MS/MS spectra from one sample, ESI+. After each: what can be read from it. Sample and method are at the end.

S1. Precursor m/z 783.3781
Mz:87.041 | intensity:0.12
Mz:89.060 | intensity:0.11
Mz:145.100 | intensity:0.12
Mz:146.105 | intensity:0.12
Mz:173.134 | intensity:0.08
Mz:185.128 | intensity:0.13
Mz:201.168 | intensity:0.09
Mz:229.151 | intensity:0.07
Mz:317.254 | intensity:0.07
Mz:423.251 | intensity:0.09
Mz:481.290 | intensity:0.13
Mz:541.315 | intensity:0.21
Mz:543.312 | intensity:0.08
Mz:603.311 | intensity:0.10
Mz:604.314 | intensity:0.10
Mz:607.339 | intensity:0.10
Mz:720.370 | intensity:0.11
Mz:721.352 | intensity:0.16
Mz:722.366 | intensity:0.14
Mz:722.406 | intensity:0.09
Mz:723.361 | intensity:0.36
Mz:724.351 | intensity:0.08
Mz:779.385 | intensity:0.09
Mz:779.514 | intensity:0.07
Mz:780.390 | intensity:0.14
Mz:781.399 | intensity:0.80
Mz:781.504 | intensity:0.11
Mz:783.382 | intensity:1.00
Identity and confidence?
Mass differences fit C6H12O6 to 603.311. Low-mass fragments fit 145.100 C11H13+, 89.060 C4H9O2+. No confident formula. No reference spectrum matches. Observed at 365 s.

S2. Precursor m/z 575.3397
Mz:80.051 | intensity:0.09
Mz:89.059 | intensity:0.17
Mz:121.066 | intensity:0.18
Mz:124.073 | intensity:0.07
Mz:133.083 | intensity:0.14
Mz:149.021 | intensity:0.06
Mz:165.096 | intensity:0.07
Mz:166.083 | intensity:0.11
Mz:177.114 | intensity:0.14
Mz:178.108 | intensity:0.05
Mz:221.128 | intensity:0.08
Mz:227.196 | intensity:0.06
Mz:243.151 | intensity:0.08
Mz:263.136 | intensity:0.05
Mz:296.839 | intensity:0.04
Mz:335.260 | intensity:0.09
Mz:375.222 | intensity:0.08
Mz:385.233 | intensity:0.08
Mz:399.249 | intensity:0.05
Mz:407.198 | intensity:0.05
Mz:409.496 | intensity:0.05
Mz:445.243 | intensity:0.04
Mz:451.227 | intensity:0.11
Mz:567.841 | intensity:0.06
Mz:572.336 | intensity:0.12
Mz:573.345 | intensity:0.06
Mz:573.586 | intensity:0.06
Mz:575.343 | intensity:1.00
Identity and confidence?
Best ion formula, uncertain: C29H51O11+. This scan alone may not settle the call. Observed at 366 s.

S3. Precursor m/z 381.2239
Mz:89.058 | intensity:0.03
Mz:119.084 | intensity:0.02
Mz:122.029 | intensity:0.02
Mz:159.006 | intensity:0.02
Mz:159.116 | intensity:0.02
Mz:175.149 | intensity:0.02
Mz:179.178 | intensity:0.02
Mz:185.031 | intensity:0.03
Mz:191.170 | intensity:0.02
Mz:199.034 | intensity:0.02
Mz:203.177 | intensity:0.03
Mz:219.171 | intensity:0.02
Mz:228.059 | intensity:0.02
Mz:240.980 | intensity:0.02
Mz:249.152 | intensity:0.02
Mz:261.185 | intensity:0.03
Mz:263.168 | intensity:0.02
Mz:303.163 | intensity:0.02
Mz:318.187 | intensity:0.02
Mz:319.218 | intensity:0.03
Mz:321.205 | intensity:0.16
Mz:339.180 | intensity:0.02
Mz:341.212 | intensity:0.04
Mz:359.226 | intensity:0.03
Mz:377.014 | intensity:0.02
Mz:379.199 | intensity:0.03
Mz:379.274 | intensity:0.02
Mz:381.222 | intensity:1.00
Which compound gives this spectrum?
Best ion formula, uncertain: C19H34NaO6+. This scan alone may not settle the call. Observed at 367 s.

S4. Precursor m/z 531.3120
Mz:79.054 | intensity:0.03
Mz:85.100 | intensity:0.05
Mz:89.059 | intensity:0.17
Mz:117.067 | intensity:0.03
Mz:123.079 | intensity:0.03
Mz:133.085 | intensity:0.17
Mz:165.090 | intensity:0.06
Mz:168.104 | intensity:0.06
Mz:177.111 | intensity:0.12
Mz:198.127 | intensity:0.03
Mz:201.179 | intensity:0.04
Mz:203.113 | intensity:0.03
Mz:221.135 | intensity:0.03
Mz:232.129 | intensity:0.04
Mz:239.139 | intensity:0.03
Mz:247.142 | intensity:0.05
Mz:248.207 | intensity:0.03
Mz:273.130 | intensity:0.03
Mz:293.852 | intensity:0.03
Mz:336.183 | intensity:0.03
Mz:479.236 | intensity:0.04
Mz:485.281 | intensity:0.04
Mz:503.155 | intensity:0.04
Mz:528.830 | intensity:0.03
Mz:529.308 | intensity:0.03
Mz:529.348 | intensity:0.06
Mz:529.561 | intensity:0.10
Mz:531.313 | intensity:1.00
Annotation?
Low-mass fragments fit 89.059 C4H9O2+, 85.100 C6H13+, 79.054 C6H7+. Commonly read as 89.059 (polyethylene glycol unit), though other structures fit. No confident formula. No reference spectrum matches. Observed at 367 s.

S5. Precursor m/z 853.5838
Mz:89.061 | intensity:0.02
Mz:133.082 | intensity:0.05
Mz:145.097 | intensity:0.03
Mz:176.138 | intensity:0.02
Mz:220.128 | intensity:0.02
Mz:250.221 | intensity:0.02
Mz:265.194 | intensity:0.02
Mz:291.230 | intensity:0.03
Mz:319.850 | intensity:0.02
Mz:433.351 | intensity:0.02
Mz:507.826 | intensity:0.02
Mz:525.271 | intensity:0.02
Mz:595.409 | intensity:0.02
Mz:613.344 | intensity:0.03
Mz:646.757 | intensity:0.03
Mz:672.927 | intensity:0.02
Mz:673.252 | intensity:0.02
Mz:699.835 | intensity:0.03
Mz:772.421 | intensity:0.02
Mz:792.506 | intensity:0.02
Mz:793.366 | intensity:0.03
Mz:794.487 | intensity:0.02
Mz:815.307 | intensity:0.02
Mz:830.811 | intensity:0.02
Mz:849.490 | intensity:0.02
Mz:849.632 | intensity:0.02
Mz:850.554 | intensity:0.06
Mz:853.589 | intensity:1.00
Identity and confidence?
Best ion formula, uncertain: C42H86NaO15+. Another ion of the same compound would help confirm this. Observed at 367 s.

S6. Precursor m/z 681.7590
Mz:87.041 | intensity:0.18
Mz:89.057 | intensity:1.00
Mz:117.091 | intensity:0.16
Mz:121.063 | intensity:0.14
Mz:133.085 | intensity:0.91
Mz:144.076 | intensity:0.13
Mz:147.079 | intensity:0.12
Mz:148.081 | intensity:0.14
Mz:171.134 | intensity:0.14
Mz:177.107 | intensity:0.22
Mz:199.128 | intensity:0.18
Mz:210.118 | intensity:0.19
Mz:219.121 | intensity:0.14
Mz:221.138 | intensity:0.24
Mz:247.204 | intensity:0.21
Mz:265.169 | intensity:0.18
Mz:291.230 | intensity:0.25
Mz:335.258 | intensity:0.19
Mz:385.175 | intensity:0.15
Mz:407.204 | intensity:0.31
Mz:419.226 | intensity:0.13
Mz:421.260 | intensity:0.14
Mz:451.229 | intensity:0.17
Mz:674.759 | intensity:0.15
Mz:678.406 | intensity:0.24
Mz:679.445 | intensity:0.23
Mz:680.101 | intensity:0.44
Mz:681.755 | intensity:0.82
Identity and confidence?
Low-mass fragments fit 144.076 C5H10N3O2+, 117.091 C6H13O2+. No confident formula. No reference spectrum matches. Observed at 368 s.

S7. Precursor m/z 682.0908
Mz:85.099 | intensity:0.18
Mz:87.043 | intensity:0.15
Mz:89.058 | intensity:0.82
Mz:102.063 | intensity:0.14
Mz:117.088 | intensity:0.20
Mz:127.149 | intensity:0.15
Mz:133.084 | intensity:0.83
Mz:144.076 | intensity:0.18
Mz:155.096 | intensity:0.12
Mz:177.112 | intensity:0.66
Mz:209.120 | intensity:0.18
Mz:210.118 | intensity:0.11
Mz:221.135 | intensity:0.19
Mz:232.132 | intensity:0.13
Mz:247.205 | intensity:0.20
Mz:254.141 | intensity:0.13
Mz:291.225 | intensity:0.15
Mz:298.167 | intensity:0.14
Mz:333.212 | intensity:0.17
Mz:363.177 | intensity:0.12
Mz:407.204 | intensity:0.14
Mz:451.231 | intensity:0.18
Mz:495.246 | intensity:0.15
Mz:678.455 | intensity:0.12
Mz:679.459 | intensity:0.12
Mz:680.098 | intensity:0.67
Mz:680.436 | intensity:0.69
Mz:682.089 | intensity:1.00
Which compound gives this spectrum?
Low-mass fragments fit 144.076 C5H10N3O2+, 87.043 C4H7O2+. No confident formula. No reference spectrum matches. Observed at 369 s.

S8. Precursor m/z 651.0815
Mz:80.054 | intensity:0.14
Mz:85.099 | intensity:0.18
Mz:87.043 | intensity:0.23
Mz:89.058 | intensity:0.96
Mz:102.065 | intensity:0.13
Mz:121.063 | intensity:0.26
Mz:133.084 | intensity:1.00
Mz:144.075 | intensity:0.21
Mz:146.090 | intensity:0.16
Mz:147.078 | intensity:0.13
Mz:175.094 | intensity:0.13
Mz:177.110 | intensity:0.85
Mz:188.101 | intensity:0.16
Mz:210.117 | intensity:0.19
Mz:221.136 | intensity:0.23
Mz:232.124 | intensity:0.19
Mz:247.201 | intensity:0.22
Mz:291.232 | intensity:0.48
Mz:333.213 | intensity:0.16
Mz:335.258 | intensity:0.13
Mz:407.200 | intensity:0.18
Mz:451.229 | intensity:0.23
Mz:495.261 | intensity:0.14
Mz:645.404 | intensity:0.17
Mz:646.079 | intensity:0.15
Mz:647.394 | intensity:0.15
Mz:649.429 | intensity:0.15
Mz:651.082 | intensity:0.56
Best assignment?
Low-mass fragments fit 102.065 C3H8N3O+, 87.043 C4H7O2+. No confident formula. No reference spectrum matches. Observed at 369 s.

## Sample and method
Species: Homo sapiens
MS platform: maXis
Study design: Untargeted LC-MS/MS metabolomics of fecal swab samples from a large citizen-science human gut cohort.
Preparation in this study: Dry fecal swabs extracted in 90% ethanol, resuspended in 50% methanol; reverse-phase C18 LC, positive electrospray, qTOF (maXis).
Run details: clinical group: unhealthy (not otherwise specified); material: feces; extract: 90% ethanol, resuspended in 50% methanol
Project: AmericanGut3K dataset
Accession: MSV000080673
